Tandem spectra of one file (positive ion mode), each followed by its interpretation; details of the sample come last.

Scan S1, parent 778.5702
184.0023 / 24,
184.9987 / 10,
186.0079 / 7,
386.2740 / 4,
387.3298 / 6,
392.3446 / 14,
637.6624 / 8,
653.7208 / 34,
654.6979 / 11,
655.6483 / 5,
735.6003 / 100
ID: Ion formula probably C43H82NNaO7P+. A better scan would help confirm this. Eluted at 60.9 min.

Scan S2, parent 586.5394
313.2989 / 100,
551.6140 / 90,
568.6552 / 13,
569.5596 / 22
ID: Ion formula probably C35H72NO5+. Eluted at 60.9 min.

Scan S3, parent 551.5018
95.0855 / 34 (C7H11+),
97.1012 / 11 (C7H13+),
109.1013 / 26 (C8H13+),
111.1170 / 4 (C8H15+),
123.1170 / 17 (C9H15+),
125.1327 / 3 (C9H17+),
137.1328 / 8 (C10H17+),
151.1486 / 4 (C11H19+),
165.1642 / 3 (C12H21+),
221.2271 / 5 (C16H29+),
239.2375 / 26 (C16H31O+),
240.2410 / 2,
439.2041 / 3,
495.2667 / 7,
551.5041 / 100 (C35H67O4+ (precursor))
ID: Ion formula C35H67O4+; adduct and structure open. Class: Glycerolipids. Eluted at 60.9 min.

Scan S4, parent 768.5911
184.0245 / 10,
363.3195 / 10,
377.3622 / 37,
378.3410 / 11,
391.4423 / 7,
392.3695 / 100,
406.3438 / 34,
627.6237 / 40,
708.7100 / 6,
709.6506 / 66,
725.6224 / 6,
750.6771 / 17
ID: Ion formula C44H83NO7P+; adduct and structure open. A better scan would help confirm this. Some main peaks are unassigned, so the spectrum may be mixed. Eluted at 61.0 min.

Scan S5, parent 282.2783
95.0855 / 8 (C7H11+),
97.0648 / 3 (C6H9O+),
97.1011 / 12 (C7H13+),
100.0757 / 6 (C5H10NO+),
107.0855 / 3 (C8H11+),
109.1012 / 6 (C8H13+),
111.0806 / 4 (C7H11O+),
111.1169 / 9 (C8H15+),
114.0915 / 10 (C6H12NO+),
121.1014 / 7 (C9H13+),
123.1171 / 4 (C9H15+),
125.0964 / 5 (C8H13O+),
125.1328 / 3 (C9H17+),
128.1072 / 8 (C7H14NO+),
135.1171 / 11 (C10H15+),
137.1327 / 3 (C10H17+),
139.1121 / 5 (C9H15O+),
142.1230 / 6 (C8H16NO+),
149.1328 / 9 (C11H17+),
151.1486 / 3 (C11H19+),
153.1277 / 3 (C10H17O+),
156.1387 / 4 (C9H18NO+),
163.1485 / 6,
165.1640 / 2 (C12H21+),
167.1435 / 3 (C11H19O+),
170.1543 / 4 (C10H20NO+),
177.1641 / 5,
181.1591 / 2 (C12H21O+),
184.1700 / 3 (C11H22NO+ (loss of C7H14)),
191.1798 / 4,
198.1856 / 4 (C12H24NO+ (loss of C6H12)),
212.2014 / 3 (C13H26NO+ (loss of C5H10)),
226.2173 / 3 (C14H28NO+ (loss of C4H8)),
247.2426 / 34 (C18H31+ (loss of H2O + NH3)),
265.2531 / 29 (C18H33O+ (loss of NH3)),
282.2797 / 100 (C18H36NO+ (precursor))
ID: Tentatively the lipid FA 18:1 amide (C18H35NO, [M+H]+). Eluted at 61.0 min.

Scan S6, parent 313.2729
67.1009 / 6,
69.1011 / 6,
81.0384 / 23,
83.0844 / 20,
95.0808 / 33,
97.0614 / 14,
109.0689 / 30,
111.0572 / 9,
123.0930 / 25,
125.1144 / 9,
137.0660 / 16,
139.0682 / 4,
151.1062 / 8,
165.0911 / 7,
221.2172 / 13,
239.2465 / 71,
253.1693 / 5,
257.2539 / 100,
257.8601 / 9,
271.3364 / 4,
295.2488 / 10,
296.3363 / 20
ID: Ion formula probably C19H37O3+. Some main peaks are unassigned, so the spectrum may be mixed. Eluted at 61.0 min.

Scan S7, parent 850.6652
184.0735 / 100 (C5H15NO4P+),
850.6690 / 13 (C50H93NO7P+ (precursor))
ID: Ion C50H93NO7P+, likely [M+H]+ of C50H92NO7P; structure open. Eluted at 61.1 min.

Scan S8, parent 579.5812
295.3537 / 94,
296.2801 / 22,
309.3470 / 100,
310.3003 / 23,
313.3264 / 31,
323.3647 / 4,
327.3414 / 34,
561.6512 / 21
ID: Ion formula C37H75N2O2+; adduct and structure open. A better scan would help confirm this. Some main peaks are unassigned, so the spectrum may be mixed. Eluted at 61.1 min.

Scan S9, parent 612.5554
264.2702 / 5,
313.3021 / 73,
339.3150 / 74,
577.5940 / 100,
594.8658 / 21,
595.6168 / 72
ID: Ion formula probably C37H74NO5+. A better scan would help confirm this. Some main peaks are unassigned, so the spectrum may be mixed. Eluted at 61.2 min.

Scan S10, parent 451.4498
95.0855 / 11 (C7H11+),
97.1012 / 9 (C7H13+),
103.0755 / 3 (C5H11O2+),
109.1013 / 9 (C8H13+),
111.1170 / 6 (C8H15+),
123.1171 / 6 (C9H15+),
125.0965 / 2 (C8H13O+),
125.1328 / 2 (C9H17+),
135.1172 / 3 (C10H15+),
137.1328 / 4 (C10H17+),
139.1122 / 3 (C9H15O+),
149.1329 / 3 (C11H17+),
153.1278 / 3 (C10H17O+),
163.1486 / 2 (C12H19+),
167.1435 / 3 (C11H19O+),
377.3788 / 2 (C26H49O+ (loss of C4H10O)),
379.3941 / 3 (C26H51O+ (loss of C4H8O)),
397.4048 / 55 (C26H53O2+ (loss of C4H6)),
398.4087 / 4,
451.4519 / 100 (C30H59O2+ (precursor))
ID: Ion formula probably C30H59O2+. Another ion of the same compound would help confirm this. Eluted at 61.2 min.

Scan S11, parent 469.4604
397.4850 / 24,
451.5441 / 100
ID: Ion formula probably C30H61O3+. A better scan would help confirm this. Some main peaks are unassigned, so the spectrum may be mixed. Eluted at 61.2 min.

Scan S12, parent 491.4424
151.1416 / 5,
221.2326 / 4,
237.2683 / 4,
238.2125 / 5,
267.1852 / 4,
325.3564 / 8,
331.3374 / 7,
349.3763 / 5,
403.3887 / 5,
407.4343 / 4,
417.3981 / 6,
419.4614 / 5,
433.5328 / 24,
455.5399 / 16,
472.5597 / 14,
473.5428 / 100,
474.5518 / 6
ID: Ion formula probably C30H60NaO3+. Another ion of the same compound would help confirm this. Eluted at 61.2 min.

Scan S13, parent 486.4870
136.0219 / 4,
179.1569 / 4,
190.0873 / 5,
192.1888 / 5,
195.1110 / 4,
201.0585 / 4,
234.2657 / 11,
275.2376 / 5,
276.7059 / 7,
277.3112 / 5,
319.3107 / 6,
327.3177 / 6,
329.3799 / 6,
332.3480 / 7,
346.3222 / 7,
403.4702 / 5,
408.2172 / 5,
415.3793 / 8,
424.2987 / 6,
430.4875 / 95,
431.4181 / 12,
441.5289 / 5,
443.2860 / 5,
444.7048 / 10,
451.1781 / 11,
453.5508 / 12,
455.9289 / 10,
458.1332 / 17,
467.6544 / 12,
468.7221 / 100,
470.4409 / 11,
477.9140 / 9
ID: Ion formula probably C30H64NO3+. A better scan would help confirm this. Eluted at 61.2 min.

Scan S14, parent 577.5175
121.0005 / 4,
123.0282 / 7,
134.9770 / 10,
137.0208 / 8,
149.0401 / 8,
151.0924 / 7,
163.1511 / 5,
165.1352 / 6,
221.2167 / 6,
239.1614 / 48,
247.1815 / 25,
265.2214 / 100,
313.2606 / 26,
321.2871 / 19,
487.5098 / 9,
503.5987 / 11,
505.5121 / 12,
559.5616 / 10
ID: Ion formula probably C37H69O4+. A better scan would help confirm this. Some main peaks are unassigned, so the spectrum may be mixed. Eluted at 61.2 min.

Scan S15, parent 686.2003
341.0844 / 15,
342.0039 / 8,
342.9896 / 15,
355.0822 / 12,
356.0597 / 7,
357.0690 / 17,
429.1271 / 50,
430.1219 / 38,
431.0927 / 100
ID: Reads as siloxane background ion. A better scan would help confirm this. Eluted at 61.2 min.

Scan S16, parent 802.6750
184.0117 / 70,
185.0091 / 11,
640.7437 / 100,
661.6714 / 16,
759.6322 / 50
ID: Ion formula C46H92NO9+; adduct and structure open. A better scan would help confirm this. Some main peaks are unassigned, so the spectrum may be mixed. Eluted at 61.3 min.

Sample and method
Organism or sample type: Homo sapiens
Mass spectrometer: LTQ Orbitrap Velos
Treatment: MERS-CoV delta4b mutant infection
Material: Calu-3 2B4 cells
Method: lipidomics, positive mode
Time: 12 hours
Data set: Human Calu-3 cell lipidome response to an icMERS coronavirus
